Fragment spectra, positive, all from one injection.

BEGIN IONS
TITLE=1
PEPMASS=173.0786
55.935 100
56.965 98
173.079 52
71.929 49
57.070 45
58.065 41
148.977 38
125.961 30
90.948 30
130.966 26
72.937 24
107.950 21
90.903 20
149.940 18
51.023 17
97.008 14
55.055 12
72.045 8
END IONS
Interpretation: Tentative composition C6H14NaO4+. Another ion of the same compound would help confirm this. Some main peaks are unassigned, so the spectrum may be mixed. tR 136 s.

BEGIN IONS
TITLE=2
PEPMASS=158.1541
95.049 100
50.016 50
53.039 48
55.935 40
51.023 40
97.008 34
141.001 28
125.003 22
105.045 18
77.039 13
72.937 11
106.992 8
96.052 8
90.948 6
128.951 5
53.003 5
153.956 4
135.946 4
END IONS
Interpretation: Tentative composition C9H20NO+. This spectrum alone may not be enough to confirm it. Some main peaks are unassigned, so the spectrum may be mixed. tR 294 s.

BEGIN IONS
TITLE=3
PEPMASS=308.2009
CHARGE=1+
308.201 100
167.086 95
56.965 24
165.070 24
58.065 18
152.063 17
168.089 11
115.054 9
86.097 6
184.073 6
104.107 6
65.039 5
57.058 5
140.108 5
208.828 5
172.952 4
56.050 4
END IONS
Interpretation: [M+H]+ of C21H25NO, probably benztropine, CN1C2CCC1CC(OC(c1ccccc1)c1ccccc1)C2. tR 561 s.
Structure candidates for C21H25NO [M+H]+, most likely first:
- 84% benztropine, CN1C2CCC1CC(OC(c1ccccc1)c1ccccc1)C2
- 16% something else

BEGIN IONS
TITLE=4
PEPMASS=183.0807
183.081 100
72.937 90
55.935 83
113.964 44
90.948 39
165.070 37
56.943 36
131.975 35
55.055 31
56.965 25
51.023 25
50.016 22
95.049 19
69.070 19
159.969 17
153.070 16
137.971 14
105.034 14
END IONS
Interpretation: Likely formula C13H10O ([M+H]+, ion C13H11O+). Some main peaks are unassigned, so the spectrum may be mixed. tR 497 s.

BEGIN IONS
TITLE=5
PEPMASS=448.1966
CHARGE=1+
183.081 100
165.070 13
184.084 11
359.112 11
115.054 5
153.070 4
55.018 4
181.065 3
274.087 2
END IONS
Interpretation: Tentative composition C23H30NO8+. tR 340 s.

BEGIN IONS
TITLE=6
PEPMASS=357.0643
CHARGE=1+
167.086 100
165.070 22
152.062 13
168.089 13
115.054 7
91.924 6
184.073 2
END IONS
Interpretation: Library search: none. No formula scored well. By mass alone: 165.070 C13H9+, 115.054 C9H7+. tR 600 s.

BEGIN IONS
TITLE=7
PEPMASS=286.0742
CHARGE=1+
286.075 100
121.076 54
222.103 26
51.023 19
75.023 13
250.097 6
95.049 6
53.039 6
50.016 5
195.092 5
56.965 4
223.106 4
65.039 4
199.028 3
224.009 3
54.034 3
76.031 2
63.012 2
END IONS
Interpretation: [M+H]+ of C15H12ClN3O; best candidate, uncertain: 7-Aminoclonazepam, Nc1ccc2c(c1)C(c1ccccc1Cl)=NCC(=O)N2. Likely class: Benzodiazepines. tR 342 s.
Structure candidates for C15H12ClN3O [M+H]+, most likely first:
- 56% 7-Aminoclonazepam, Nc1ccc2c(c1)C(c1ccccc1Cl)=NCC(=O)N2
- 44% something else

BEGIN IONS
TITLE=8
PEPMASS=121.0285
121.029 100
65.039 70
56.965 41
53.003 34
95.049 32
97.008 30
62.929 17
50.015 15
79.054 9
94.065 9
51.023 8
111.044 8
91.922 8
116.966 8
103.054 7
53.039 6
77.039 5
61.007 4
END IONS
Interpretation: Tentative composition C7H5O2+. tR 363 s.

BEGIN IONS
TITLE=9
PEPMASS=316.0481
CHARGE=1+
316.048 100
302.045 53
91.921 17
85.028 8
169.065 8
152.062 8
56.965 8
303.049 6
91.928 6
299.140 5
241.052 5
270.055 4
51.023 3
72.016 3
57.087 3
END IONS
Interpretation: Fragments: 169.065 C12H9O+, 85.028 C4H5O2+. The ion is C15H11ClN3O3+. tR 547 s.

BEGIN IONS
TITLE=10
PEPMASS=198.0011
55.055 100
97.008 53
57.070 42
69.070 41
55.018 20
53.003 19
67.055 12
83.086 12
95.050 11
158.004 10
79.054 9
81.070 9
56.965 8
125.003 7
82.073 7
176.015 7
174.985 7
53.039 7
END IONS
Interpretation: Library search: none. No formula scored well. tR 464 s.

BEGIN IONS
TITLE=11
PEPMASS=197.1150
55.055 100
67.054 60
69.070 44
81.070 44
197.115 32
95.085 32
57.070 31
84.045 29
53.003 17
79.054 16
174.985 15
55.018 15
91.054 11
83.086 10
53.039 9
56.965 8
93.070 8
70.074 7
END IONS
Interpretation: Fragments: 67.054 C5H7+, 55.055 C4H7+. Tentative composition C9H18NaO3+. tR 267 s.

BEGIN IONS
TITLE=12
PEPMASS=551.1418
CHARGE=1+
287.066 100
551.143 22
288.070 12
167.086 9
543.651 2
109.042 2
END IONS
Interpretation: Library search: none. Tentative formulas, best first: C29H24N2NaO8+ (score 0.14, explains 71%). By mass alone: 167.086 C13H11+. tR 600 s.

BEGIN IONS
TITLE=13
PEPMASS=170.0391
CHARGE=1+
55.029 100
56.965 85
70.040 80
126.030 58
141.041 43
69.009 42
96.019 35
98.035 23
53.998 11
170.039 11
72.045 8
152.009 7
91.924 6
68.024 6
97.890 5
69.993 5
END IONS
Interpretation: [M+H]+ of C5H4N4O3, probably Uric acid, O=c1[nH]c(=O)c2[nH]c(O)nc2[nH]1. What was isolated is the M+1 isotope of that ion. tR 88 s.

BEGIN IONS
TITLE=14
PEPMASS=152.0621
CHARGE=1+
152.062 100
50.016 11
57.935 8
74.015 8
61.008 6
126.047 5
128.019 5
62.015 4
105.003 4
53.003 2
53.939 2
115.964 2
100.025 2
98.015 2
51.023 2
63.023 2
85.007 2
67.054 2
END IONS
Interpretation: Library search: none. No formula scored well. Losses from the precursor: C6H6 to 74.015. tR 599 s.

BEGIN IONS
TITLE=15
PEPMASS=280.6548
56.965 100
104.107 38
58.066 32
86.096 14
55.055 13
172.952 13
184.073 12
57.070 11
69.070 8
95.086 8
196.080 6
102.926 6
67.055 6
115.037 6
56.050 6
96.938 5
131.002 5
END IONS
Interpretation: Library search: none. No formula scored well. By mass alone: 69.070 C5H9+, 67.055 C5H7+, 58.066 C3H8N+, 57.070 C4H9+, 55.055 C4H7+. tR 576 s.

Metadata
Sample origin: Homo sapiens
Mass spectrometer: Q Exactive
Study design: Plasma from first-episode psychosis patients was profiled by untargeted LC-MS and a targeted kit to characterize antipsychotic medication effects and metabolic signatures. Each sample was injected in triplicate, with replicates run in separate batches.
Clinical group: first episode psychosis
Material: plasma
Project: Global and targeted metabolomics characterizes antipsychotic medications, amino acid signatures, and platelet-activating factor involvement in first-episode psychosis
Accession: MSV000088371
